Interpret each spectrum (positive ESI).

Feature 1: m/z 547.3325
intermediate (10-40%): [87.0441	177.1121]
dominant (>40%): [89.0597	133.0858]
Likely dodecaethylene glycol, OCCOCCOCCOCCOCCOCCOCCOCCOCCOCCOCCOCCO (C24H50O13, [M+H]+). Class: Organooxygen compounds. (p = 0.84). RT = 268 s.
Ranked candidates for C24H50O13 [M+H]+: dodecaethylene glycol, OCCOCCOCCOCCOCCOCCOCCOCCOCCOCCOCCOCCO: 0.84; something else: 0.16

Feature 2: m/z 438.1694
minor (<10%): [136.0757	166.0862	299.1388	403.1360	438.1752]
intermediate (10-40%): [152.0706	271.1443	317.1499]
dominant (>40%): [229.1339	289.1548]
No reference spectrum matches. Ranked ion formulas (unconfirmed): C20H28N3O6S+ (84% of fragment height). Top candidate: [M+H]+ of C20H27N3O6S. Small ions: 166.0862 C9H12NO2+, 152.0706 C8H10NO2+, 136.0757 C8H10NO+. RT = 270 s

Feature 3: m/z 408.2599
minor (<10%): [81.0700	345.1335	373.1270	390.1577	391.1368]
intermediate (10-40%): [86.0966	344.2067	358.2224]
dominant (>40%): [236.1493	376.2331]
Tentative composition C19H38NO8+. (p = 0.69). RT = 270 s

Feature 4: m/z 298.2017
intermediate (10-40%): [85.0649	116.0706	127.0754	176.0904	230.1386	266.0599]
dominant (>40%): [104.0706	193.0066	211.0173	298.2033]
Ion formula C16H28NO4+; adduct and structure open. This scan alone may not settle the call. RT = 271 s

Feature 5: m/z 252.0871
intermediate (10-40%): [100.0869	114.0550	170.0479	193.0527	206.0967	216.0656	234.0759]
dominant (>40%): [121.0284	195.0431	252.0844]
Likely formula C12H13NO5 ([M+H]+, ion C12H14NO5+). RT = 271 s

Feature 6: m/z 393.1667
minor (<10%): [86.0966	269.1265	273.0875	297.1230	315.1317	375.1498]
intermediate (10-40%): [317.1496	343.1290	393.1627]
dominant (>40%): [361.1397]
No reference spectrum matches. Ranked ion formulas (unconfirmed): C19H25N2O7+ (86% of fragment height). Precursor loses CH4O to 361.1397. RT = 272 s

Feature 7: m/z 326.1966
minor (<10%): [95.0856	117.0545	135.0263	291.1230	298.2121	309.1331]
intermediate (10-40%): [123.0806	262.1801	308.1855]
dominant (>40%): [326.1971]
Tentative composition C17H28NO5+. (p = 0.84). RT = 272 s

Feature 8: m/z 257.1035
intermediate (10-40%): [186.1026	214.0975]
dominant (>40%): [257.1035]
Likely Lumiflavin, Cc1cc2nc3c(O)nc(=O)nc-3n(C)c2cc1C (C13H12N4O2, [M+H]+). (p = 0.82). RT = 272 s.
Ranked candidates for C13H12N4O2 [M+H]+: Lumiflavin, Cc1cc2nc3c(O)nc(=O)nc-3n(C)c2cc1C: 0.82; something else: 0.18

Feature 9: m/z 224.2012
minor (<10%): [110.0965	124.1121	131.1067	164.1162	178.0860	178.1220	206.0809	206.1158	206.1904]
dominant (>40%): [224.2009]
Likely formula C14H25NO ([M+H]+, ion C14H26NO+). RT = 273 s

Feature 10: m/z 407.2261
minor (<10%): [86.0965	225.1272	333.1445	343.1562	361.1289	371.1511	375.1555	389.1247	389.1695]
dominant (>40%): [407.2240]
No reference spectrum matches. No formula scored well. Small ions: 86.0965 C5H12N+. Commonly read as 86.0965 (leucine or isoleucine immonium), though other structures fit. RT = 273 s

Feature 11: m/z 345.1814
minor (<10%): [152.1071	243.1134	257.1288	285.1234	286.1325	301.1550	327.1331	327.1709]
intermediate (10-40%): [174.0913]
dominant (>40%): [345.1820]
Likely formula C19H24N2O4 ([M+H]+, ion C19H25N2O4+). (p = 0.75). RT = 273 s

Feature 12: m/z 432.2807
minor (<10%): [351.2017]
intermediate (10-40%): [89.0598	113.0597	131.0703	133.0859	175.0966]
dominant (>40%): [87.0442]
Likely Nonaethylene glycol, OCCOCCOCCOCCOCCOCCOCCOCCOCCO (C18H38O10, [M+NH4]+). (p = 0.79). RT = 273 s.
Ranked candidates for C18H38O10 [M+NH4]+: Nonaethylene glycol, OCCOCCOCCOCCOCCOCCOCCOCCOCCO: 0.79; something else: 0.21

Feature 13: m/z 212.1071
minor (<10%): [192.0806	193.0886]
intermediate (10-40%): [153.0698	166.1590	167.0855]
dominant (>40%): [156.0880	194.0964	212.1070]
Likely formula C14H13NO ([M+H]+, ion C14H14NO+). (p = 0.74). RT = 274 s.
Ranked candidates for C14H13NO [M+H]+: 2-amino-1-(4-phenylphenyl)ethanone, NCC(=O)c1ccc(-c2ccccc2)cc1: 0.23; something else: 0.77

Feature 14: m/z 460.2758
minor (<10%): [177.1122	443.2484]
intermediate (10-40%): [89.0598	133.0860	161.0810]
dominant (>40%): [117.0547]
Likely COC(=O)COCCOCCOCCOCCOCCOCCOCCOCCO (C19H38O11, [M+NH4]+). (p = 0.74). RT = 275 s.
Ranked candidates for C19H38O11 [M+NH4]+: COC(=O)COCCOCCOCCOCCOCCOCCOCCOCCO: 0.74; O=C(O)CCOCCOCCOCCOCCOCCOCCOCCOCCO: 0.05; something else: 0.21

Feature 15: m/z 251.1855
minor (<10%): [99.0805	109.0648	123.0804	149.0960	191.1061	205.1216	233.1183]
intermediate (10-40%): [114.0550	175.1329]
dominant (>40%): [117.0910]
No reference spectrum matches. No formula scored well. Small ions: 117.0910 C6H13O2+. RT = 276 s

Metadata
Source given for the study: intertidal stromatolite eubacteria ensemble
MS platform: Q Exactive
Setting: stromatolite barrage pool
Extract: methanol (100%)
Material: pool water (dissolved organic matter)
Method: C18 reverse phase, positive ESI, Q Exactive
Site: S10
Dataset: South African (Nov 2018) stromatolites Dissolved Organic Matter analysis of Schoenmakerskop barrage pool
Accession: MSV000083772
